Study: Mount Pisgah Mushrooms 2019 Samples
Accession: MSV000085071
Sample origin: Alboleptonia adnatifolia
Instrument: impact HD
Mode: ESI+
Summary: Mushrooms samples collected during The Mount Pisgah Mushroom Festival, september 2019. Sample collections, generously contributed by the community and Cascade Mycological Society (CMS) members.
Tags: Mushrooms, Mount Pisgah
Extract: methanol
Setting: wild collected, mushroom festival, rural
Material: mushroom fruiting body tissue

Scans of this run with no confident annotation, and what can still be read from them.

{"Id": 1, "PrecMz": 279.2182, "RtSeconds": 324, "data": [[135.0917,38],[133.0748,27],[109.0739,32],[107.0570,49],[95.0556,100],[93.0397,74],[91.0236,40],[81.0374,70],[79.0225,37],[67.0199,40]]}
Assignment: Low-mass fragments fit 135.0917 C8H11N2+.

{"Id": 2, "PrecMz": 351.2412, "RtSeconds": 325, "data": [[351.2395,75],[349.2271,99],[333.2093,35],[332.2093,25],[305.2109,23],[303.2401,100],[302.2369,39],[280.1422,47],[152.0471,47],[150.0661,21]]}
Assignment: Best ion formula, uncertain: C21H32N2NaO+. This ion alone may not settle the call.

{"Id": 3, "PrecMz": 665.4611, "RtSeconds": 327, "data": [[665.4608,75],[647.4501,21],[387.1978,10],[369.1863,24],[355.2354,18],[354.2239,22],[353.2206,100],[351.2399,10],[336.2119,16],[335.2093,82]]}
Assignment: Mass differences fit H2O to 647.4501.

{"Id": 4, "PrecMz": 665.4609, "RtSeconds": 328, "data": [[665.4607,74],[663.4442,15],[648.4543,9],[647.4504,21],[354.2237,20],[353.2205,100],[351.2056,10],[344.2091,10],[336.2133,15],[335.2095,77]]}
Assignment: Mass differences fit H2O to 647.4504. Ranked ion formulas (unconfirmed): C33H65N2O11+, score 0.15.

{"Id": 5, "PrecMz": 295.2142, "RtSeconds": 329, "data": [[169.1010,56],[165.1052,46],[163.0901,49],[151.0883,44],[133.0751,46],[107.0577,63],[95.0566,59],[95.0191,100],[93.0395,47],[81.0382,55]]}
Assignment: Low-mass fragments fit 133.0751 C8H9N2+.

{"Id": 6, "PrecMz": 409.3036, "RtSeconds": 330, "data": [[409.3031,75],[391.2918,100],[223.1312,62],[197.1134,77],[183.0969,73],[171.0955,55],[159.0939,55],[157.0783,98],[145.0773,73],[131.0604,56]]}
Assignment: Mass differences fit H2O to 391.2918. Low-mass fragments fit 131.0604 C8H7N2+.

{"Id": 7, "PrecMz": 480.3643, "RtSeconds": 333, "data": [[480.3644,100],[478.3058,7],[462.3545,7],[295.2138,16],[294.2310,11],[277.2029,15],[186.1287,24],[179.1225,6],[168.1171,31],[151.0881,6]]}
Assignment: Mass differences fit H2O to 462.3545.

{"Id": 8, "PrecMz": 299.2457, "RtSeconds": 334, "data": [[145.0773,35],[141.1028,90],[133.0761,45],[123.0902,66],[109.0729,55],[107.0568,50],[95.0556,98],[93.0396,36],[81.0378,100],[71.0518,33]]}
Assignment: Low-mass fragments fit 141.1028 C7H13N2O+.

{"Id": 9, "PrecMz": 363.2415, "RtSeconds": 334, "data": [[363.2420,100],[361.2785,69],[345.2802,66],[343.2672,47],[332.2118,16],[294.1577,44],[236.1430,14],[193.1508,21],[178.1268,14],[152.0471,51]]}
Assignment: Unknown.

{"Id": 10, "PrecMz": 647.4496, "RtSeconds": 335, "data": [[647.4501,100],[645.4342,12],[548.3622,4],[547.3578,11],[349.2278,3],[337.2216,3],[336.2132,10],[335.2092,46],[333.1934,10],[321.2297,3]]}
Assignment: Ranked ion formulas (unconfirmed): C33H63N2O10+, score 0.21.

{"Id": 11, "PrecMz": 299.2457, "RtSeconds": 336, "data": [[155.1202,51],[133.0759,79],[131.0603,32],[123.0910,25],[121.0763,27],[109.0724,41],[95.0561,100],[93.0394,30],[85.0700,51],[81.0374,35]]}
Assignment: Low-mass fragments fit 123.0910 C7H11N2+, 121.0763 C7H9N2+.

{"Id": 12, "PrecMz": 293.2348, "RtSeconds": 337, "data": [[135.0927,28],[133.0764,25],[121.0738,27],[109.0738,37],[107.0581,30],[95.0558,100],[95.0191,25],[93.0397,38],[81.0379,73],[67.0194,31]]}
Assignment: Low-mass fragments fit 133.0764 C8H9N2+.

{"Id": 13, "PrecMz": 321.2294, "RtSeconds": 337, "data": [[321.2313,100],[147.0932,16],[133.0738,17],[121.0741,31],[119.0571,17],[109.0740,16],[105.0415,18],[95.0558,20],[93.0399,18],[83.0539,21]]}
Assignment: Unknown.

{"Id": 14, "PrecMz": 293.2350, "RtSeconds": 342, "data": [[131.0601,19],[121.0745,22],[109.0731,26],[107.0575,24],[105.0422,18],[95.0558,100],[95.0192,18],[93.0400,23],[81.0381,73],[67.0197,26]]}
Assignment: Not annotated.

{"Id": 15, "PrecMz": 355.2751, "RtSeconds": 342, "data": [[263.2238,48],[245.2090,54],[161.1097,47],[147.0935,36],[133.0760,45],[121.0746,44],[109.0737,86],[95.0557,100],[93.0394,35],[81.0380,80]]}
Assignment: Low-mass fragments fit 133.0760 C8H9N2+.

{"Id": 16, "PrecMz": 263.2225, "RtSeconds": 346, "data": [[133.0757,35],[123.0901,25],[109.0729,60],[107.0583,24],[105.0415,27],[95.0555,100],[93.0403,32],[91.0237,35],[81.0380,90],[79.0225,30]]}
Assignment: Low-mass fragments fit 133.0757 C8H9N2+.

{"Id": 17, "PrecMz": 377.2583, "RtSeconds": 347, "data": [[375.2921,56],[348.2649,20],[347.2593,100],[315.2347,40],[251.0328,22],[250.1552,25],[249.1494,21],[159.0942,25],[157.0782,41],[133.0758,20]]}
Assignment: Low-mass fragments fit 133.0758 C8H9N2+.

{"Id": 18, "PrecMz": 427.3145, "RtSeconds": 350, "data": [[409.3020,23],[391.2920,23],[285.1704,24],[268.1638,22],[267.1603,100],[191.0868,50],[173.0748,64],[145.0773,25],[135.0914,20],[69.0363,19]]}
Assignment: Mass differences fit H2O to 409.3020, 2 H2O to 391.2920. Low-mass fragments fit 135.0914 C8H11N2+.

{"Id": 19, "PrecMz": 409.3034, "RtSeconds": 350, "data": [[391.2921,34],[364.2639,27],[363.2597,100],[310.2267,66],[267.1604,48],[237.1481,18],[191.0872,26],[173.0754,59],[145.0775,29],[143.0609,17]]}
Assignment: Mass differences fit H2O to 391.2921, C2H6O to 363.2597.

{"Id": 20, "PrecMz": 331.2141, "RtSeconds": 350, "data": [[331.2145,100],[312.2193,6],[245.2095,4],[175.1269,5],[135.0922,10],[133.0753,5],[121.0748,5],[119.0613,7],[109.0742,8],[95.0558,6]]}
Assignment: Low-mass fragments fit 133.0753 C8H9N2+.

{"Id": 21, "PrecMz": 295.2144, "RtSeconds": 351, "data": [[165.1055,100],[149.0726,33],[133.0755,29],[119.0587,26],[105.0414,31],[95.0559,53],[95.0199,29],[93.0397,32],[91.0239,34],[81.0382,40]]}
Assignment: Low-mass fragments fit 133.0755 C8H9N2+.

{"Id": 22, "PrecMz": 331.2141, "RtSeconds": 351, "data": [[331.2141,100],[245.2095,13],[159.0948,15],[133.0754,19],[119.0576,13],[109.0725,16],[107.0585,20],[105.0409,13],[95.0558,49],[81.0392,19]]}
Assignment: Low-mass fragments fit 133.0754 C8H9N2+.

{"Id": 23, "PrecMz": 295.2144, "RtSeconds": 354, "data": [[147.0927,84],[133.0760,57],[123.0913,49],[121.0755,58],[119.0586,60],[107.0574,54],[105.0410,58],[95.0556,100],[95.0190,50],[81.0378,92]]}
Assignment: Low-mass fragments fit 133.0760 C8H9N2+, 123.0913 C7H11N2+, 121.0755 C7H9N2+.

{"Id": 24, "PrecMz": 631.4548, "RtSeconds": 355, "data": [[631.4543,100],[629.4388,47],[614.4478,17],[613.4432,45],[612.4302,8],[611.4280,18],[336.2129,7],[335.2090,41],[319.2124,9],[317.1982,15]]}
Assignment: Mass differences fit H2O to 613.4432. Peaks explained: 613.4432 C36H62NaO6+, 319.2124 C16H31O6+. Best ion formula, uncertain: C36H64NaO7+.

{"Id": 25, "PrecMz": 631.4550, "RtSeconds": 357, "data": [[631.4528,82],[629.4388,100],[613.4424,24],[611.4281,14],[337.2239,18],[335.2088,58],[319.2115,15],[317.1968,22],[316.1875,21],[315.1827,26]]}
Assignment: Mass differences fit H2O to 613.4424. Best ion formula, uncertain: C36H64NaO7+.

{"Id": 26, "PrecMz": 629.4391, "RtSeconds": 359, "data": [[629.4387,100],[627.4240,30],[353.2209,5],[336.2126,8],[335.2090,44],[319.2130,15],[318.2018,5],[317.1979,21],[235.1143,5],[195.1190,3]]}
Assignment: Unassigned.

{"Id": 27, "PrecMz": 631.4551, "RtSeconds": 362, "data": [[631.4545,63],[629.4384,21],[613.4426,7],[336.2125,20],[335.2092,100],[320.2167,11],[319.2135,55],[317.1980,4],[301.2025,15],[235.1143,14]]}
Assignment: Unknown.

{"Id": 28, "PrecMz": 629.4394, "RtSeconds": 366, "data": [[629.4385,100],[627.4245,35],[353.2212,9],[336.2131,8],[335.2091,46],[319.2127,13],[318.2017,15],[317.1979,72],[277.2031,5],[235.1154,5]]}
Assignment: Unassigned.

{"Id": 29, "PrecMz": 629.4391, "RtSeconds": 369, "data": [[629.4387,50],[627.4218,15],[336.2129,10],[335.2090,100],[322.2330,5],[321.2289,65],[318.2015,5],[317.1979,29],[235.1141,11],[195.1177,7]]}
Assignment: Unknown.

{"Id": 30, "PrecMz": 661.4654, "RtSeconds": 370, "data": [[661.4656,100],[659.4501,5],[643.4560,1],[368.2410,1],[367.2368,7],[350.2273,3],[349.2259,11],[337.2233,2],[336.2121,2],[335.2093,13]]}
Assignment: Unknown.

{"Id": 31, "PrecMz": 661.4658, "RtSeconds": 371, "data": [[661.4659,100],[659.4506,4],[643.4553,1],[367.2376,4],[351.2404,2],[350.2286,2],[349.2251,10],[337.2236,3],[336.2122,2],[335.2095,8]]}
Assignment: Mass differences fit H2O to 643.4553.

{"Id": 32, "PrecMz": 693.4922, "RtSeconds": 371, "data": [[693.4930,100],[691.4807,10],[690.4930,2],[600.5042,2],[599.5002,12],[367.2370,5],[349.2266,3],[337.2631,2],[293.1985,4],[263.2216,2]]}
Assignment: No confident match or formula.

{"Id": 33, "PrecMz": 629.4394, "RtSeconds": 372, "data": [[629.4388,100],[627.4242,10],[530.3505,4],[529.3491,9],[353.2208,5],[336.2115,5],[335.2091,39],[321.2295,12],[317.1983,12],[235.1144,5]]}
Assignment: No confident match or formula.

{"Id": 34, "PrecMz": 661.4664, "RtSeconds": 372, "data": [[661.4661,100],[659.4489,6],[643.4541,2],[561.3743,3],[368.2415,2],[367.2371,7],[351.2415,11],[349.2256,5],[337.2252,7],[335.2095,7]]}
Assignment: Mass differences fit H2O to 643.4541.
